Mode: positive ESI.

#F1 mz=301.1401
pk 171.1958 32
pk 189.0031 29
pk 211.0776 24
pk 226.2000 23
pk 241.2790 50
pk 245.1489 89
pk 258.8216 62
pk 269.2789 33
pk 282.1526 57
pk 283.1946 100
Tentative composition C16H22NaO4+. This scan alone may not settle the call. Retention time: 23.6 min.

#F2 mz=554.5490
pk 270.2793 36 <C17H36NO+>
pk 271.2826 5
pk 283.2635 8 <C18H35O2+>
pk 284.2670 1
pk 288.2899 2 <C17H38NO2+>
pk 298.3107 11 <C19H40NO+>
pk 299.3140 2
pk 311.2946 28 <C20H39O2+>
pk 312.2981 5
pk 554.5510 100 <C35H72NO3+ (precursor)>
Tentative composition C35H72NO3+. This scan alone may not settle the call. Retention time: 23.8 min.

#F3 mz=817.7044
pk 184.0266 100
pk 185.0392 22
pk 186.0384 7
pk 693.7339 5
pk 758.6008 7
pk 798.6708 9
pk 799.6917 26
Tentative composition C47H96N2O6P+. What was isolated is the M+2 isotope of that ion. Retention time: 24.1 min.

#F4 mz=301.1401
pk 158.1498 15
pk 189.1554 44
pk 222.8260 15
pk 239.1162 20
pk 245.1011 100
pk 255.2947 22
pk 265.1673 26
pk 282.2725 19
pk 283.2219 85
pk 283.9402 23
Tentative composition C16H22NaO4+. This scan alone may not settle the call. Retention time: 24.1 min.

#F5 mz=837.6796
pk 146.9818 11 <C2H5NaO4P+>
pk 654.6157 100
pk 655.6203 9
pk 778.6077 44 <C44H86NNaO6P+ loss of C3H9N>
pk 779.6143 4
pk 837.6846 6 <C47H95N2NaO6P+ (precursor)>
Probably SM 42:1;O2, C47H95N2O6P, as [M+Na]+. Retention time: 24.2 min.

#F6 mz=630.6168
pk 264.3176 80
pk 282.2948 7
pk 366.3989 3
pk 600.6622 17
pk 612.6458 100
Likely inorganic or metal-containing ion. Retention time: 24.2 min.

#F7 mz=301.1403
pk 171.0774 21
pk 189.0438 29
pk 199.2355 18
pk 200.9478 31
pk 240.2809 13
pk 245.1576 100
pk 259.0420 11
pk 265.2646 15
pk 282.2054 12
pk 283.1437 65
Tentative composition C16H22NaO4+. This scan alone may not settle the call. Retention time: 24.4 min.

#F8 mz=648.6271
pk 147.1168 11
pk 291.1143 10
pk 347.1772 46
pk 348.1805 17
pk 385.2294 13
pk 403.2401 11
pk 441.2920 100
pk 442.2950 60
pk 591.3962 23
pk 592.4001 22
Composition C42H82NO3+; not identified further. This scan alone may not settle the call. Retention time: 24.4 min.

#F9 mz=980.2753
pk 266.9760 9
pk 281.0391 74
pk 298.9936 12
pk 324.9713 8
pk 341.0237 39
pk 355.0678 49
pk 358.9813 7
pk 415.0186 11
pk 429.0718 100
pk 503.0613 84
Likely siloxane background ion. This scan alone may not settle the call. Retention time: 24.5 min.

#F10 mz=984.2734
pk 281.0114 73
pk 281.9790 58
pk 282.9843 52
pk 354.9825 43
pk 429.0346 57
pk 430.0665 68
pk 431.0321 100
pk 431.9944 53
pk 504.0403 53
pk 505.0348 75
Likely siloxane background ion. This scan alone may not settle the call. Retention time: 24.5 min.

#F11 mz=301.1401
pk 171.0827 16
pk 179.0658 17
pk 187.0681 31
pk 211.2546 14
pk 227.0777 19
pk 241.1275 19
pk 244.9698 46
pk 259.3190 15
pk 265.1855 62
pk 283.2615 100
Tentative composition C16H22NaO4+. This scan alone may not settle the call. Retention time: 24.6 min.

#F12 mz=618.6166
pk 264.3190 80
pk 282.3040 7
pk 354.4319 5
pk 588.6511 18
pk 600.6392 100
Tentative composition C41H80NO2+. This scan alone may not settle the call. Some main peaks are unassigned, so the spectrum may be mixed. Retention time: 24.7 min.

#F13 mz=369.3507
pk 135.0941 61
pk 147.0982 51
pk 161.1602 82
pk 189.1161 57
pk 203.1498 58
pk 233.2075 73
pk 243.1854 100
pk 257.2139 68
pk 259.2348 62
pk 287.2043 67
Composition C27H45+; not identified further. This scan alone may not settle the call. Some main peaks are unassigned, so the spectrum may be mixed. Retention time: 24.9 min.

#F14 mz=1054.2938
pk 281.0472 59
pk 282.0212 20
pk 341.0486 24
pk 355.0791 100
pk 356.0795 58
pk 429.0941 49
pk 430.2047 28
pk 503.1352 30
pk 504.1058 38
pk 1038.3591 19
Likely siloxane background ion. This scan alone may not settle the call. Retention time: 24.9 min.

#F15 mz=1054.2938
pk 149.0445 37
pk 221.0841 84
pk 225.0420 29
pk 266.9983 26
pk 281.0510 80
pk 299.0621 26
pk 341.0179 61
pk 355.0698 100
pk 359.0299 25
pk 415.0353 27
Fragments with one fitting formula: 149.0445 C5H9O5+. No formula scored well. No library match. Retention time: 24.9 min.

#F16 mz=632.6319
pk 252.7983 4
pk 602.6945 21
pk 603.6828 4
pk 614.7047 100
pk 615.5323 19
Likely inorganic or metal-containing ion. Retention time: 25.1 min.

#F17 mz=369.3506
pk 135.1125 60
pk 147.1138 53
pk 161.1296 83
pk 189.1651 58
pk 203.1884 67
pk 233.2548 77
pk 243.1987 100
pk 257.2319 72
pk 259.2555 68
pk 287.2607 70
Tentative composition C27H45+. This scan alone may not settle the call. Some main peaks are unassigned, so the spectrum may be mixed. Retention time: 25.3 min.

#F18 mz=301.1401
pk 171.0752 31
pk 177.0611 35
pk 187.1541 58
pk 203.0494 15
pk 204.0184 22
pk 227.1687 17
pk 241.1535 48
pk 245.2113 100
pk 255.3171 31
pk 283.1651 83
Composition C16H22NaO4+; not identified further. Another ion of the same compound would help confirm this. Retention time: 25.4 min.

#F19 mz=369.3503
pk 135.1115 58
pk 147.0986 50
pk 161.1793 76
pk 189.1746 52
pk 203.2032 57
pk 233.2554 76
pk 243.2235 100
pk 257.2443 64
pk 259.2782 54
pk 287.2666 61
Tentative composition C27H45+. This scan alone may not settle the call. Some main peaks are unassigned, so the spectrum may be mixed. Retention time: 25.6 min.

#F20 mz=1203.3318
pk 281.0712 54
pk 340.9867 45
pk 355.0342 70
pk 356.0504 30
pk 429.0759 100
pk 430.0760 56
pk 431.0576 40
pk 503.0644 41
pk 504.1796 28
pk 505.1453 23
Likely siloxane background ion. This scan alone may not settle the call. Retention time: 25.7 min.

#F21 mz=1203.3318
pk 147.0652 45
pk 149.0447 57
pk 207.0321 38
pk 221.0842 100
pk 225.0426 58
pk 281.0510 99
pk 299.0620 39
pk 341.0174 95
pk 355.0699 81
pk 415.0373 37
Fragments with one fitting formula: 149.0447 C5H9O5+, 147.0652 C6H11O4+. No formula scored well. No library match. Retention time: 25.7 min.

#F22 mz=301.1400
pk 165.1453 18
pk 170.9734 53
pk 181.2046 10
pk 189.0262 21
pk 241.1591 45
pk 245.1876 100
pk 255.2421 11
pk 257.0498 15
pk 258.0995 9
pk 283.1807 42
Tentative composition C16H22NaO4+. This scan alone may not settle the call. Retention time: 25.7 min.

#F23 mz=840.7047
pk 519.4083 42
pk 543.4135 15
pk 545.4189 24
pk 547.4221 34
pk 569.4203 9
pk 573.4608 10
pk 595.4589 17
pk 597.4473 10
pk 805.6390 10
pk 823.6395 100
Tentative composition C53H94NO6+. Retention time: 25.8 min.

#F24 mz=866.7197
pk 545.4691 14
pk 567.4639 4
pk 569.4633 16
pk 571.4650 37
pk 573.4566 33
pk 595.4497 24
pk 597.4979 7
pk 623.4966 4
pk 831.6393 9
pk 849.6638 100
Tentative composition C55H96NO6+. Some main peaks are unassigned, so the spectrum may be mixed. Retention time: 25.8 min.

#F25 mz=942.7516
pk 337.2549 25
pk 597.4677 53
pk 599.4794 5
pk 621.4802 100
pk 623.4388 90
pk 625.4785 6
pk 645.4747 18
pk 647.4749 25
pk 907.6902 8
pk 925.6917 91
Tentative composition C61H100NO6+. This scan alone may not settle the call. Retention time: 26.0 min.

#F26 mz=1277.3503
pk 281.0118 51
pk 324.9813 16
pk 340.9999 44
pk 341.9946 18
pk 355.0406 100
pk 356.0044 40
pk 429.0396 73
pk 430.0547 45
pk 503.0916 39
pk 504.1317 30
Likely siloxane background ion. This scan alone may not settle the call. Retention time: 26.0 min.

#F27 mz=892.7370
pk 311.2883 6
pk 571.5142 38
pk 573.4808 72
pk 593.4949 7
pk 595.4993 19
pk 597.4879 37 <C39H65O4+>
pk 599.4943 14
pk 621.4789 21
pk 857.7446 9
pk 875.7120 100 <C57H95O6+ loss of NH3>
Tentative composition C57H98NO6+. This scan alone may not settle the call. Retention time: 26.0 min.

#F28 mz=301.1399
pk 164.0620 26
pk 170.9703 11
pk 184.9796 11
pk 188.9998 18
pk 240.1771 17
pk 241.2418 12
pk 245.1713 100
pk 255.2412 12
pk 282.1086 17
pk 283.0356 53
Tentative composition C16H22NaO4+. This scan alone may not settle the call. Retention time: 26.1 min.

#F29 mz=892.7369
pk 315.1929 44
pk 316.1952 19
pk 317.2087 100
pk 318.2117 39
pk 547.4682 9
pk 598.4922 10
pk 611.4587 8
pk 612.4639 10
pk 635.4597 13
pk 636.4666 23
Tentative composition C57H98NO6+. This scan alone may not settle the call. Retention time: 26.2 min.

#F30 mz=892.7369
pk 311.2631 7
pk 547.4697 100 <C35H63O4+>
pk 571.4979 17
pk 573.5035 29 <C41H65O+>
pk 595.5169 14
pk 597.5139 12
pk 619.5065 9 <C42H67O3+>
pk 621.4998 8
pk 647.5159 16
pk 875.7479 57
C57H98NO6+; most likely C57H94O6 as [M+NH4]+. No structure assigned. Likely class: Glycerolipids. Retention time: 26.2 min.

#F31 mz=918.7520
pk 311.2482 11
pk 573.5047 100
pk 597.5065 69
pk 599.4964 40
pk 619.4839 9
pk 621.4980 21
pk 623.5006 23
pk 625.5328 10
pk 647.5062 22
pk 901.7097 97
Composition C59H100NO6+; not identified further. Retention time: 26.3 min.

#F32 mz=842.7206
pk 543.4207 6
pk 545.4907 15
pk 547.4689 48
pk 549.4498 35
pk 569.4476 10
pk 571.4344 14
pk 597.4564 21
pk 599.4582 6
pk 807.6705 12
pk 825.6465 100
Composition C53H96NO6+; not identified further. This scan alone may not settle the call. Retention time: 26.3 min.

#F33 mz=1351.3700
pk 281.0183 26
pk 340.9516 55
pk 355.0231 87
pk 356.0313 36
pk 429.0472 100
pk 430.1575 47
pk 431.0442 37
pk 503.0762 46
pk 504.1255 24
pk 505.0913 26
Likely siloxane background ion. This scan alone may not settle the call. Retention time: 26.3 min.

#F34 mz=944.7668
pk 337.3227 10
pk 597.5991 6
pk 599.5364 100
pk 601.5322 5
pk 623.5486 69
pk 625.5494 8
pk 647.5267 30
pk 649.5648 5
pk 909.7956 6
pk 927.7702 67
Tentative composition C61H102NO6+. Retention time: 26.3 min.

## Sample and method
Species: Homo sapiens
Material: plasma
Extract: modified Folch chloroform/methanol
Method: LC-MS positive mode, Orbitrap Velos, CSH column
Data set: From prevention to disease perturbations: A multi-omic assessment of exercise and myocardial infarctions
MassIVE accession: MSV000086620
